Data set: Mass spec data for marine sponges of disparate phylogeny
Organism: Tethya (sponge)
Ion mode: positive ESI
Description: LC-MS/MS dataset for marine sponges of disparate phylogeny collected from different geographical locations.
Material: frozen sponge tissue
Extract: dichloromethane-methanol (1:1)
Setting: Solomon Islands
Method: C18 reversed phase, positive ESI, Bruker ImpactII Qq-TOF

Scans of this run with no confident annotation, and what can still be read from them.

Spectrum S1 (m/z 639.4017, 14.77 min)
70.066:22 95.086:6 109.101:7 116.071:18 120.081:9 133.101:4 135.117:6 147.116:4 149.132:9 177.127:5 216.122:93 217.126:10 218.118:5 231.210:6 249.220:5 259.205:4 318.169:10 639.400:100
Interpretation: Low-mass fragments fit 149.132 C11H17+, 120.081 C8H10N+, 116.071 C5H10NO2+, 109.101 C8H13+, 95.086 C7H11+, 70.066 C4H8N+. Possible markers: 70.066 (proline immonium). Tentative formulas, best first: C37H55N2O7+, score 0.12.

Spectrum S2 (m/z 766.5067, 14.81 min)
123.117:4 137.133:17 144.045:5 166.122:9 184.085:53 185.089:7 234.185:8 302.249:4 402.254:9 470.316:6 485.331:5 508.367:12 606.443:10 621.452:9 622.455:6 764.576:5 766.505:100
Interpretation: Unknown.

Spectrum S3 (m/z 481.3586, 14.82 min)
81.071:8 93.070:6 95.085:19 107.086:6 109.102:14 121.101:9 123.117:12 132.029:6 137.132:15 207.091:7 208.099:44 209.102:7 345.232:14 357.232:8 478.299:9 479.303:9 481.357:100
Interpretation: Low-mass fragments fit 109.102 C8H13+, 107.086 C8H11+, 95.085 C7H11+, 93.070 C7H9+, 81.071 C6H9+.

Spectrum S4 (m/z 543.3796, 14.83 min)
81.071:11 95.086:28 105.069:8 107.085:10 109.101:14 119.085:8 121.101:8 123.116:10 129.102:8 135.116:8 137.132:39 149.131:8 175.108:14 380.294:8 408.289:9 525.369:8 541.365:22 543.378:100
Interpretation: Ion C32H51N2O5+, likely [M+H]+ of C32H50N2O5; structure open.
Peak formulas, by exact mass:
543.378 C32H51N2O5+ precursor
525.369 C32H49N2O4+
408.289 C27H38NO2+
380.294 C26H38NO+
175.108 C7H15N2O3+
149.131 C11H17+
129.102 C6H13N2O+
119.085 C9H11+
109.101 C8H13+
107.085 C8H11+
105.069 C8H9+
95.086 C7H11+
81.071 C6H9+

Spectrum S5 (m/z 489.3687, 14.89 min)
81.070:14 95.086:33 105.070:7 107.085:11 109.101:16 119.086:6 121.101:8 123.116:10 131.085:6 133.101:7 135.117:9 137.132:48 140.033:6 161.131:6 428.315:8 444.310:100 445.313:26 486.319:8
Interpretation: Ion formula probably C29H49N2O4+.
Peak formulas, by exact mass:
444.310 C27H42NO4+
428.315 C27H42NO3+
161.131 C12H17+
140.033 C6H6NO3+
133.101 C10H13+
131.085 C10H11+
119.086 C9H11+
109.101 C8H13+
107.085 C8H11+
105.070 C8H9+
95.086 C7H11+
81.070 C6H9+

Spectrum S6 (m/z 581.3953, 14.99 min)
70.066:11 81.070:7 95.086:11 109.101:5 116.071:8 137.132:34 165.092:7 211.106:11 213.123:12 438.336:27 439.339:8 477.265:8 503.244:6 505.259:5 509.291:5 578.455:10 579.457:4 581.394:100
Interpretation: Low-mass fragments fit 165.092 C10H13O2+, 116.071 C5H10NO2+, 109.101 C8H13+, 95.086 C7H11+, 81.070 C6H9+, 70.066 C4H8N+. Possible markers: 70.066 (proline immonium). Tentative formulas, best first: C35H53N2O5+, score 0.08.

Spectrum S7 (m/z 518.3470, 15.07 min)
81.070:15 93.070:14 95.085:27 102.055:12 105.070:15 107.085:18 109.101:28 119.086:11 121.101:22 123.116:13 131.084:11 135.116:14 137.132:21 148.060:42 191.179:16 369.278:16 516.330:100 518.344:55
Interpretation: Ion C30H48NO6+, likely [M+H]+ of C30H47NO6; structure open.
Peak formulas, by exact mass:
518.344 C30H48NO6+ precursor
369.278 C25H37O2+
191.179 C14H23+
148.060 C5H10NO4+
131.084 C10H11+
119.086 C9H11+
109.101 C8H13+
107.085 C8H11+
105.070 C8H9+
102.055 C4H8NO2+
95.085 C7H11+
93.070 C7H9+
81.070 C6H9+

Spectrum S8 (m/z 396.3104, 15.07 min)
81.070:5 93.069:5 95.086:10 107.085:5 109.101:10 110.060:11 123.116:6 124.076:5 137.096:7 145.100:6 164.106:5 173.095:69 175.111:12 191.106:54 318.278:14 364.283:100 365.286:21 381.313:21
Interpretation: Ion formula probably C23H42NO4+.
Peak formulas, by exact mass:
364.283 C22H38NO3+
318.278 C21H36NO+
191.106 C12H15O2+
175.111 C12H15O+
173.095 C12H13O+
164.106 C10H14NO+
145.100 C11H13+
137.096 C9H13O+
124.076 C7H10NO+
110.060 C6H8NO+
109.101 C8H13+
107.085 C8H11+
95.086 C7H11+
93.069 C7H9+
81.070 C6H9+

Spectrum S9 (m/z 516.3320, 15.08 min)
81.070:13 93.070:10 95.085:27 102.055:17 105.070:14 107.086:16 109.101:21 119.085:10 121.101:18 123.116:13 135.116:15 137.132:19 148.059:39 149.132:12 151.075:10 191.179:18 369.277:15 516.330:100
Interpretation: Ion C30H46NO6+, likely [M+H]+ of C30H45NO6; structure open.
Peak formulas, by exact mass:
516.330 C30H46NO6+ precursor
369.277 C25H37O2+
191.179 C14H23+
151.075 C9H11O2+
149.132 C11H17+
148.059 C5H10NO4+
119.085 C9H11+
109.101 C8H13+
107.086 C8H11+
105.070 C8H9+
102.055 C4H8NO2+
95.085 C7H11+
93.070 C7H9+
81.070 C6H9+

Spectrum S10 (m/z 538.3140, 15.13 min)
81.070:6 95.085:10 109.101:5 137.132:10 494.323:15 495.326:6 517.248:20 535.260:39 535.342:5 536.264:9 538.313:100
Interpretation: Ion formula C30H45NNaO6+; adduct and structure open. Another ion of the same compound would help confirm this.

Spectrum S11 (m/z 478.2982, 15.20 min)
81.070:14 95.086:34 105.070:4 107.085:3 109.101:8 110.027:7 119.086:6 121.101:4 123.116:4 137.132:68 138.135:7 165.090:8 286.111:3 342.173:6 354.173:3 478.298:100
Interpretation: Tentative formulas, best first: C27H44NO4S+, score 0.59; C23H44NO9+, score 0.08. If C27H44NO4S+: fragments: 354.173 C18H28NO4S+, 342.173 C17H28NO4S+, 286.111 C13H20NO4S+, 165.090 C10H13O2+, 119.086 C9H11+, 110.027 C2H8NO2S+, 109.101 C8H13+, 107.085 C8H11+, 105.070 C8H9+, 95.086 C7H11+, 81.070 C6H9+.

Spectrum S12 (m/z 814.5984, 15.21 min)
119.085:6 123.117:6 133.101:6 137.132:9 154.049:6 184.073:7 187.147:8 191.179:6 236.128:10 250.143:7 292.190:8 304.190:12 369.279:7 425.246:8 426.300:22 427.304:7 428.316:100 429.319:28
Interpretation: Ion formula probably C52H80NO6+. Another ion of the same compound would help confirm this.
Peak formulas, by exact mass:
428.316 C27H42NO3+
426.300 C27H40NO3+
425.246 C30H33O2+
369.279 C25H37O2+
304.190 C18H26NO3+
292.190 C17H26NO3+
250.143 C14H20NO3+
236.128 C13H18NO3+
191.179 C14H23+
187.147 C14H19+
154.049 C7H8NO3+
133.101 C10H13+
119.085 C9H11+

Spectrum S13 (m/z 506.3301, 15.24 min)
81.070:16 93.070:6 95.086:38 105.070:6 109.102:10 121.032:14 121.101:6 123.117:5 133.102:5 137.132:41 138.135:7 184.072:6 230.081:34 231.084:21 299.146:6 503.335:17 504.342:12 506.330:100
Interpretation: Ion formula probably C32H44NO4+. This scan alone may not settle the call.
Peak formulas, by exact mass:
506.330 C32H44NO4+ precursor
230.081 C13H12NO3+
133.102 C10H13+
109.102 C8H13+
105.070 C8H9+
95.086 C7H11+
93.070 C7H9+
81.070 C6H9+

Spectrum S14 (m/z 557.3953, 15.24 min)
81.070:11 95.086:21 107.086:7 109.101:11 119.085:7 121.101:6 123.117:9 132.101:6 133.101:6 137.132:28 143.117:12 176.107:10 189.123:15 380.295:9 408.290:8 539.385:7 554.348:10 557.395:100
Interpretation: Neutral losses: H2O to 539.385. Tentative formulas, best first: C33H53N2O5+, score 0.85. If C33H53N2O5+: assigned ions: 539.385 C33H51N2O4+, 408.290 C27H38NO2+, 380.295 C26H38NO+, 189.123 C8H17N2O3+, 176.107 C11H14NO+, 143.117 C7H15N2O+, 133.101 C10H13+, 132.101 C6H14NO2+, 119.085 C9H11+, 109.101 C8H13+, 107.086 C8H11+, 95.086 C7H11+, 81.070 C6H9+.

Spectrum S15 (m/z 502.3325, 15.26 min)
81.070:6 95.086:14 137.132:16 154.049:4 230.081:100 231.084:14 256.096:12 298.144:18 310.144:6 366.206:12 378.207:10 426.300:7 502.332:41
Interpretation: Low-mass fragments fit 95.086 C7H11+, 81.070 C6H9+.

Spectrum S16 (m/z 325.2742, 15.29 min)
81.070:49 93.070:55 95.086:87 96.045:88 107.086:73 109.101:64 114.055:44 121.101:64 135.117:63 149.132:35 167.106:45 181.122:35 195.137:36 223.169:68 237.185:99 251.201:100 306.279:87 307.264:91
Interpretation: Ion C20H37O3+, likely [M+H]+ of C20H36O3; structure open.
Peak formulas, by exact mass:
307.264 C20H35O2+
251.201 C16H27O2+
237.185 C15H25O2+
223.169 C14H23O2+
195.137 C12H19O2+
181.122 C11H17O2+
167.106 C10H15O2+
149.132 C11H17+
109.101 C8H13+
107.086 C8H11+
95.086 C7H11+
93.070 C7H9+
81.070 C6H9+

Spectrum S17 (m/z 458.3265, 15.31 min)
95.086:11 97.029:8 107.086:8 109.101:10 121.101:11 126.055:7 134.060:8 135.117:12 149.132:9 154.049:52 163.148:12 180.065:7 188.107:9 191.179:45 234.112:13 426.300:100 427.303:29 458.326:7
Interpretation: Ion C28H44NO4+, likely [M+H]+ of C28H43NO4; structure open.
Peak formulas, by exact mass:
458.326 C28H44NO4+ precursor
426.300 C27H40NO3+
234.112 C13H16NO3+
191.179 C14H23+
188.107 C12H14NO+
180.065 C9H10NO3+
163.148 C12H19+
154.049 C7H8NO3+
149.132 C11H17+
134.060 C8H8NO+
126.055 C6H8NO2+
109.101 C8H13+
107.086 C8H11+
97.029 C5H5O2+
95.086 C7H11+

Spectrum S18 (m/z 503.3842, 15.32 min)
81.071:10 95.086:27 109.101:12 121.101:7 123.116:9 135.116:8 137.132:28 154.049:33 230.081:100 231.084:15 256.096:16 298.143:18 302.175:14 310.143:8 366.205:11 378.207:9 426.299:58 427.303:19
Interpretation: Low-mass fragments fit 109.101 C8H13+, 95.086 C7H11+, 81.071 C6H9+.

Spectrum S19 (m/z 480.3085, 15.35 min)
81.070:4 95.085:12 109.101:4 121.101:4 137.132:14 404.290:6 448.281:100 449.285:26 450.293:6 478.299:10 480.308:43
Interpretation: Ion C28H43NNaO4+, likely [M+Na]+ of C28H43NO4; structure open. Another ion of the same compound would help confirm this.
Peak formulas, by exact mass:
480.308 C28H43NNaO4+ precursor
448.281 C27H39NNaO3+
404.290 C26H39NNaO+
109.101 C8H13+
95.085 C7H11+
81.070 C6H9+

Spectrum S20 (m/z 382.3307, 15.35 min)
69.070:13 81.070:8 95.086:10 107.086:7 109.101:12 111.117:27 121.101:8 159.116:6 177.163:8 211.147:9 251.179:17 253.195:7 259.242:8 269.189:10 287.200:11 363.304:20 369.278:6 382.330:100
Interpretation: Low-mass fragments fit 111.117 C8H15+, 109.101 C8H13+, 107.086 C8H11+, 95.086 C7H11+, 81.070 C6H9+, 69.070 C5H9+.

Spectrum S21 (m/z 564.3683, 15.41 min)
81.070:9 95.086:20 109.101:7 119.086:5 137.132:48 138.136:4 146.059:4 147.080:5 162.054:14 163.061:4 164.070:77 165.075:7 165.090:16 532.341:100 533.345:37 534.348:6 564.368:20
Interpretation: Neutral losses: CH4O to 532.341. Low-mass fragments fit 109.101 C8H13+, 95.086 C7H11+, 81.070 C6H9+. Tentative formulas, best first: C28H55NO8P+, score 0.14.

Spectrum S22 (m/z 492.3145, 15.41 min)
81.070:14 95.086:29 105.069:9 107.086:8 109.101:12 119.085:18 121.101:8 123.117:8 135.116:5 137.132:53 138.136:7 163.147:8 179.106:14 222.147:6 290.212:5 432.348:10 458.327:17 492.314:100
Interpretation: Ion formula probably C28H46NO4S+.
Peak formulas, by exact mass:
492.314 C28H46NO4S+ precursor
458.327 C28H44NO4+
432.348 C27H46NO3+
290.212 C18H28NO2+
222.147 C13H20NO2+
179.106 C11H15O2+
163.147 C12H19+
119.085 C9H11+
109.101 C8H13+
107.086 C8H11+
105.069 C8H9+
95.086 C7H11+
81.070 C6H9+

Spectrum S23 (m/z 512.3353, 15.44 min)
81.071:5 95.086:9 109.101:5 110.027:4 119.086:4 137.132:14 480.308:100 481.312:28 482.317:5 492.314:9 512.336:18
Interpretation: Neutral losses: CH4O to 480.308. Low-mass fragments fit 95.086 C7H11+.

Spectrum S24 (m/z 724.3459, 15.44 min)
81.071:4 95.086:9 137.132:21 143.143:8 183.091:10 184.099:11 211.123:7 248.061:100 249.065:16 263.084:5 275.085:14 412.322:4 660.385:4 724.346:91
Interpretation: Low-mass fragments fit 95.086 C7H11+.

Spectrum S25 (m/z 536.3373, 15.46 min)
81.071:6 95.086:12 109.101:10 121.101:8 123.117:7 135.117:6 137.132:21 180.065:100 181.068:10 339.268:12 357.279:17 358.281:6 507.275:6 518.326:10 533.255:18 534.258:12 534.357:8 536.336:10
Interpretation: Neutral losses: H2O to 518.326. Tentative formulas, best first: C33H46NO5+, score 0.70; C30H50NO5S+, score 0.16. If C33H46NO5+: assigned ions: 518.326 C33H44NO4+, 357.279 C24H37O2+, 339.268 C24H35O+, 180.065 C9H10NO3+, 109.101 C8H13+, 95.086 C7H11+, 81.071 C6H9+.
